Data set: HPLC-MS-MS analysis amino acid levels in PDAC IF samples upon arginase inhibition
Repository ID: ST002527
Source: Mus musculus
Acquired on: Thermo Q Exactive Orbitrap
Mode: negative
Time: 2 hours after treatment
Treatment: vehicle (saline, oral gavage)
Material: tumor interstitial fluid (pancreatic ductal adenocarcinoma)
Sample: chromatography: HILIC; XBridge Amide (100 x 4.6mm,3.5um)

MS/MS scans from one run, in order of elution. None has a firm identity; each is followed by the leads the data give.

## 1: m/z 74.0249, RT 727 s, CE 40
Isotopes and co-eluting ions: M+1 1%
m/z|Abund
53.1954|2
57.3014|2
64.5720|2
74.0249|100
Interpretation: Tentative composition C2H4NO2-. May be an in-source fragment.

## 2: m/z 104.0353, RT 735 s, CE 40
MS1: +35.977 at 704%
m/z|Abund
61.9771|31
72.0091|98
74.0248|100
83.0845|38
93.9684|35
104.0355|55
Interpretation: Ion C3H6NO3-, likely [M-H]- of C3H7NO3; structure open. Confidence 0.77.
Peak formulas, by exact mass: 72.0091 C2H2NO2- (loss of CH4O) | 74.0248 C2H4NO2- (loss of CH2O) | 104.0355 C3H6NO3- (precursor)
Candidates for C3H7NO3 [M-H]-, with the chance of each: SERINE, NC(CO)C(=O)O, p=0.41 | 2,3-dihydroxypropanamide, NC(=O)C(O)CO, p=0.09 | something else, p=0.50

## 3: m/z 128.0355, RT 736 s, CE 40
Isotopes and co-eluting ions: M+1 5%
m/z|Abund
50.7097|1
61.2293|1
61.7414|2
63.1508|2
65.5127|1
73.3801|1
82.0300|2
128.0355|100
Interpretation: Composition C5H6NO3-; not identified further. This scan alone may not settle the call.

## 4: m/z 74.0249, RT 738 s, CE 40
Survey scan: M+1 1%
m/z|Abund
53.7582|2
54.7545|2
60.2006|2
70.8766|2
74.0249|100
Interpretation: Composition C2H4NO2-; not identified further. May be an in-source fragment.

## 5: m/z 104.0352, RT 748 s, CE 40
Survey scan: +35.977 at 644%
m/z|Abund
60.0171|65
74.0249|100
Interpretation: Ion C3H6NO3-, likely [M-H]- of C3H7NO3; structure open. Confidence 0.93.
Peak formulas, by exact mass: 74.0249 C2H4NO2- (loss of CH2O)

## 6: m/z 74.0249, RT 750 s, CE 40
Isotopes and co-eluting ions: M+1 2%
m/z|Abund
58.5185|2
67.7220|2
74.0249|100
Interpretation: Composition C2H4NO2-; not identified further. May be an in-source fragment.

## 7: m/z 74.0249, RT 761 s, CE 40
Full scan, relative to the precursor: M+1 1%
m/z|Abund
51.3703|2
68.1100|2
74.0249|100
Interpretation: Tentative composition C2H4NO2-. May be an in-source fragment.

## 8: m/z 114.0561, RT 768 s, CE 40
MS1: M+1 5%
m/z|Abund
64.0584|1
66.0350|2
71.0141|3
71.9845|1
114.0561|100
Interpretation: Tentative composition C5H8NO2-. Confidence 0.81.
Peak formulas, by exact mass: 66.0350 C4H4N- (loss of CH4O2) | 71.0141 C3H3O2- (loss of C2H5N) | 114.0561 C5H8NO2- (precursor)

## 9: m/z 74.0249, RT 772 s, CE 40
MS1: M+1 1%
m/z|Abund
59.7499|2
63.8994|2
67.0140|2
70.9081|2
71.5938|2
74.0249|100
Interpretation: Composition C2H4NO2-; not identified further. May be an in-source fragment.

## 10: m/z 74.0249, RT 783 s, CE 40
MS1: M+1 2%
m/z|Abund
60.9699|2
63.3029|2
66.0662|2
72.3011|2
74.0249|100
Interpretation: Composition C2H4NO2-; not identified further. May be an in-source fragment.

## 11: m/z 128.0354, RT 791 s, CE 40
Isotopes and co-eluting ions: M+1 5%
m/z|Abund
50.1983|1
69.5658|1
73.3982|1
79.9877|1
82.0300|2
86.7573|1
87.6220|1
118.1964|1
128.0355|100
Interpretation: Composition C5H6NO3-; not identified further. This scan alone may not settle the call.

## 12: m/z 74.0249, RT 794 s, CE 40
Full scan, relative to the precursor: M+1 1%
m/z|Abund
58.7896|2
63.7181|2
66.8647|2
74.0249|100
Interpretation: Tentative composition C2H4NO2-. May be an in-source fragment.

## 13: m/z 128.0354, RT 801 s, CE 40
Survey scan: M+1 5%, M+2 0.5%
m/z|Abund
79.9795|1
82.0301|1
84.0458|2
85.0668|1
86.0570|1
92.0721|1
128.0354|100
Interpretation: Tentative composition C5H6NO3-.

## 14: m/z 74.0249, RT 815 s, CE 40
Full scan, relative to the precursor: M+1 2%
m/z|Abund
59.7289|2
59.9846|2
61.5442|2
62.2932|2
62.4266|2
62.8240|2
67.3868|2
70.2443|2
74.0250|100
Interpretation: Composition C2H4NO2-; not identified further. May be an in-source fragment.

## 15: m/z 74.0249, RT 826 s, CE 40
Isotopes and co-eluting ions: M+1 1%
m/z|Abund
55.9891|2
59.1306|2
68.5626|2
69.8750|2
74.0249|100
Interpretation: Tentative composition C2H4NO2-. May be an in-source fragment.
